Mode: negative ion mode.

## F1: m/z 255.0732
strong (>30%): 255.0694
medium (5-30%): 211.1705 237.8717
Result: Best ion formula, uncertain: C8H15O9-. This ion alone may not settle the call. Observed at 265 s. Energy setting: 30.

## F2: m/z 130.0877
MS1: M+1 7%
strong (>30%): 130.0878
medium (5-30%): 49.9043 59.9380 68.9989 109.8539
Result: Likely formula C6H13NO2 ([M-H]-, ion C6H12NO2-). Observed at 265 s. Energy setting: 30.

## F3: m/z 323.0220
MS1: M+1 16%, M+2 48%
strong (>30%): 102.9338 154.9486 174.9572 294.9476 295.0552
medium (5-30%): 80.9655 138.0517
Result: Reads as inorganic or metal-containing ion. Confidence 0.80. Observed at 265 s. Energy setting: 30.

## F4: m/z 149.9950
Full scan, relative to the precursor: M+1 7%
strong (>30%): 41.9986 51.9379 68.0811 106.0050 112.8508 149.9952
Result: Best ion formula, uncertain: C5N3O3-. Observed at 265 s. Energy setting: 30.

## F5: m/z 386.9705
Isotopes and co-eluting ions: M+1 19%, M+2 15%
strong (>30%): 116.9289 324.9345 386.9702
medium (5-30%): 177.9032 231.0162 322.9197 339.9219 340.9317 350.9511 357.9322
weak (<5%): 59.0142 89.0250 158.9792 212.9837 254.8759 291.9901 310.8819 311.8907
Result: Reads as inorganic or metal-containing ion. Confidence 0.80. Observed at 265 s. Energy setting: 30.

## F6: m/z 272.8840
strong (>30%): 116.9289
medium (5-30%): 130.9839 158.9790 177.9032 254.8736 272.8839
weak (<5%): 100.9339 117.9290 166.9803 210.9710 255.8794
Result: Reads as inorganic or metal-containing ion. Confidence 0.80. Observed at 266 s. Energy setting: 30.

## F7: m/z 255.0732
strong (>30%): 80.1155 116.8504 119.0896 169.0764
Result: Best ion formula, uncertain: C8H15O9-. This ion alone may not settle the call. Observed at 266 s. Energy setting: 30.

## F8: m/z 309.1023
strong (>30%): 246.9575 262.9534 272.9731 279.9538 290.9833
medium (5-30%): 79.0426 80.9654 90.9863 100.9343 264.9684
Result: Best ion formula, uncertain: C12H21O7S-. Some main peaks are unassigned, so the spectrum may be mixed. The spectrum may be mixed. Observed at 266 s. Energy setting: 30.

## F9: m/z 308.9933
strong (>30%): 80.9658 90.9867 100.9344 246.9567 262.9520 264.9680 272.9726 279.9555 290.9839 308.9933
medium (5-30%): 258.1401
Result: Reads as inorganic or metal-containing ion. Confidence 0.80. Observed at 266 s. Energy setting: 30.

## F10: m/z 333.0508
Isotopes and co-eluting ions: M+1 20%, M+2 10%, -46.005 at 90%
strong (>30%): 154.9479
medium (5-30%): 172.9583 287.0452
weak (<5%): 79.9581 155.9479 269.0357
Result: Reads as inorganic or metal-containing ion. Confidence 0.80. Observed at 266 s. Energy setting: 30.

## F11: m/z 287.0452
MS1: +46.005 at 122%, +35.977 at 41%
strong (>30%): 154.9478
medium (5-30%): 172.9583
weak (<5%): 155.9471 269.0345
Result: Reads as inorganic or metal-containing ion. Confidence 0.80. Observed at 267 s. Energy setting: 30.

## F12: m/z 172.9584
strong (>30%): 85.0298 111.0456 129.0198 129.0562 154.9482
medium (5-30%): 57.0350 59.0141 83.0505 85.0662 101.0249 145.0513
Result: Neutral losses: H2O to 154.9482. The spectrum may be mixed. Observed at 267 s. Energy setting: 30.

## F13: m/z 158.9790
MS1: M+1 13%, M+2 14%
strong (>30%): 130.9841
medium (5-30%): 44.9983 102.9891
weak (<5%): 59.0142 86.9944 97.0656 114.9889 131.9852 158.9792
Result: Probably not a sample metabolite as such: magnesium adduct ion, MgC3H3O6-. Confidence 0.86. Observed at 267 s. Energy setting: 30.

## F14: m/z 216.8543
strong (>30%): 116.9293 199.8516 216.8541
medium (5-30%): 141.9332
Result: Reads as inorganic or metal-containing ion. Confidence 0.80. Observed at 267 s. Energy setting: 30.

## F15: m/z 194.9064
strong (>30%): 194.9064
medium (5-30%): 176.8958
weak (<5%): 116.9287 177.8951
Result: Reads as inorganic or metal-containing ion. Confidence 0.80. Observed at 267 s. Energy setting: 30.

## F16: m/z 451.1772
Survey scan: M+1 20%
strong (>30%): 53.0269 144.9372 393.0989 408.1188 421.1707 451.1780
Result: Best ion formula, uncertain: C26H27O7-. Observed at 267 s. Energy setting: 30.

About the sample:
MS platform: Thermo Orbitrap Exploris 120
Study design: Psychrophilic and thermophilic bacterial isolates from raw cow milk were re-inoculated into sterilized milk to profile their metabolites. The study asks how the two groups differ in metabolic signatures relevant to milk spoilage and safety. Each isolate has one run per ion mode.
Treatment: thermophilic isolate inoculated, 55 C for 48 hours
Strain: isolate FR1
Method: negative ion mode
Group: thermophile
Material: sterilized milk culture
Data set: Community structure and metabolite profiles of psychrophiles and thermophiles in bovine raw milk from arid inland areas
